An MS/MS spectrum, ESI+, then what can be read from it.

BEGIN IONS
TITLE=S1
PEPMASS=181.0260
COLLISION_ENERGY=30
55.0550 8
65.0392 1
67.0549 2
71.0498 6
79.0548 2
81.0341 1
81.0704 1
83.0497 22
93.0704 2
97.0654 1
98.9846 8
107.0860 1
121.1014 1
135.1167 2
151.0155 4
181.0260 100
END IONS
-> Tentative composition C5H10O5P+. The call may need more than this one scan.
Ranked candidates for C5H9O5P [M+H]+: O=P12OCC(CO)(CO1)CO2 (0.22) | O=P1(O)OCC2(COC2)CO1 (in silico) (0.04) | none of these (0.74)
